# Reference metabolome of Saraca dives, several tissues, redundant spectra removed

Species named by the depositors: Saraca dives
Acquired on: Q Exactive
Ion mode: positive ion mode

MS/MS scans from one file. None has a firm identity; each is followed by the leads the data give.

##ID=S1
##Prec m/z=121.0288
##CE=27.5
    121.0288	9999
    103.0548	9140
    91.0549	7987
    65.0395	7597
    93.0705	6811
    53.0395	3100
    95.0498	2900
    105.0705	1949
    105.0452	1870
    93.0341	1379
Mass differences fit CO to 93.0341. Peaks explained: 93.0341 C6H5O+, 65.0395 C5H5+. Ion formula C7H5O2+; adduct and structure open.

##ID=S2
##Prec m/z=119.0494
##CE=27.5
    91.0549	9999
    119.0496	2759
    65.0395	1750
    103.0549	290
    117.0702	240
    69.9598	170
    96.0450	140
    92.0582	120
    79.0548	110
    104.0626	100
Mass differences fit CO to 91.0549. Ion formula C8H7O+; adduct and structure open.
Candidates, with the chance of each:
- 0.30 Phenylacetic acid, O=C(O)Cc1ccccc1 as [M+H-H2O]+
- 0.04 4-ethenylidenecyclohexa-2,5-dien-1-one, C=C=C1C=CC(=O)C=C1 as [M+H]+
- 0.66 none of these

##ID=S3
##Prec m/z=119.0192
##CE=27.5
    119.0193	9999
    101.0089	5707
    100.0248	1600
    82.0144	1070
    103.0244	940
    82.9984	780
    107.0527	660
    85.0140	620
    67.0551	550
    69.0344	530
Probably not a sample metabolite as such: magnesium adduct ion, MgC2H7O4+.

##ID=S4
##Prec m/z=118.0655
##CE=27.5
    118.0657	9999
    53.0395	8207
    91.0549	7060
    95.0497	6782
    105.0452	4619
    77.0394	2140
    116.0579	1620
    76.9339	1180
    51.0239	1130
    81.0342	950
Mass differences fit HCN to 91.0549. Small ions: 91.0549 C7H7+. No formula scored well. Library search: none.

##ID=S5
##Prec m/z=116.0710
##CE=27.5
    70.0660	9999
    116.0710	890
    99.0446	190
Mass differences fit CH2O2 to 70.0660. C5H10NO2+; most likely C5H9NO2 as [M+H]+. No structure assigned. Likely class: Carboxylic acids and derivatives.
Candidates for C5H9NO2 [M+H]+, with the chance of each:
- 0.36 Proline, O=C(O)C1CCCN1
- 0.09 Allylglycine, C=CCC(N)C(=O)O
- 0.55 none of these

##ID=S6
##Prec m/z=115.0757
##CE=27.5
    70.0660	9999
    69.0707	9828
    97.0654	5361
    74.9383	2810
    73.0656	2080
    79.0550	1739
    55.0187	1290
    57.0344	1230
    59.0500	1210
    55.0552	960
Mass differences fit H2O to 97.0654, 2 H2O to 79.0550, C2H2O to 73.0656, CH2O2 to 69.0707. Small ions: 97.0654 C6H9O+. No formula scored well. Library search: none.

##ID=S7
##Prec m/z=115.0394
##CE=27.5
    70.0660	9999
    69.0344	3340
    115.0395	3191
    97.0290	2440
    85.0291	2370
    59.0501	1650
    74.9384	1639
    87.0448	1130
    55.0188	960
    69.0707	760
Mass differences fit H2O to 97.0290, CO to 87.0448, CH2O to 85.0291, CH2O2 to 69.0344. Small ions: 97.0290 C5H5O2+. No formula scored well. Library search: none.

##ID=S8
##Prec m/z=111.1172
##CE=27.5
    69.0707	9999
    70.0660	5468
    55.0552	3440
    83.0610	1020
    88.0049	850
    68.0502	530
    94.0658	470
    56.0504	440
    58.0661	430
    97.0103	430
Mass differences fit C3H6 to 69.0707, C4H8 to 55.0552. No formula scored well. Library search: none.

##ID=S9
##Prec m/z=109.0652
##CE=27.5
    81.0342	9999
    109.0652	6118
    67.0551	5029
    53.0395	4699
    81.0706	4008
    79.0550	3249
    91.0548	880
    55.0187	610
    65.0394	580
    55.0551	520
Mass differences fit CO to 81.0706, C2H4 to 81.0342, CH2O to 79.0550, C2H2O to 67.0551. C7H9O+; most likely C7H8O as [M+H]+. No structure assigned.

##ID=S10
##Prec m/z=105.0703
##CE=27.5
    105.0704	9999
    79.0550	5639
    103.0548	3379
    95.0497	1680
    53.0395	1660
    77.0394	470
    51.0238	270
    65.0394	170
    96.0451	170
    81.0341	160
Small ions: 103.0548 C8H7+. No formula scored well. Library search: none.

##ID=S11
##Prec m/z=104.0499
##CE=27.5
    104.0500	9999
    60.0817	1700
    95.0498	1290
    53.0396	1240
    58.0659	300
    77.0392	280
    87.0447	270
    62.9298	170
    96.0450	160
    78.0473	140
Mass differences fit HCN to 77.0392. Ion formula C7H6N+; adduct and structure open.

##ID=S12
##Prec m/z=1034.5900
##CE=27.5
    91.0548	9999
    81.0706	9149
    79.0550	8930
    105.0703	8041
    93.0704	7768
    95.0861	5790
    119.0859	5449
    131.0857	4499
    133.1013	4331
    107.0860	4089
Small ions: 119.0859 C9H11+, 105.0703 C8H9+, 95.0861 C7H11+, 93.0704 C7H9+, 91.0548 C7H7+. No formula scored well. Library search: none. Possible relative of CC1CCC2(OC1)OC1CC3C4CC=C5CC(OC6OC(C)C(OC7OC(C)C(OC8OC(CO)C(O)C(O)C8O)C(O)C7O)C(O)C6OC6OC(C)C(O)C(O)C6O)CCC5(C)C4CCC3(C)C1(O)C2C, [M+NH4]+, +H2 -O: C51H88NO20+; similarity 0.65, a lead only.

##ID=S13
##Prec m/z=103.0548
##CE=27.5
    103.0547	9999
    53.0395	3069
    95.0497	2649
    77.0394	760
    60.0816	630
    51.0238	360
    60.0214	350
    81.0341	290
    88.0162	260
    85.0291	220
No formula scored well. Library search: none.

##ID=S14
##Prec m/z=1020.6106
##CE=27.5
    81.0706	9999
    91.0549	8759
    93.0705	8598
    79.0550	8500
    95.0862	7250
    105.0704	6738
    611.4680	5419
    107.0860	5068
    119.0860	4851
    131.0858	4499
Small ions: 107.0860 C8H11+, 105.0704 C8H9+, 95.0862 C7H11+, 93.0705 C7H9+, 91.0549 C7H7+. No formula scored well. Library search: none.

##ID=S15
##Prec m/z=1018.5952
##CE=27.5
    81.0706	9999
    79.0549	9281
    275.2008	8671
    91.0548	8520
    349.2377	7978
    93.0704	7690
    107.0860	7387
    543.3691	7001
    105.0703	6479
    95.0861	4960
Ion formula probably C51H88NO19+.
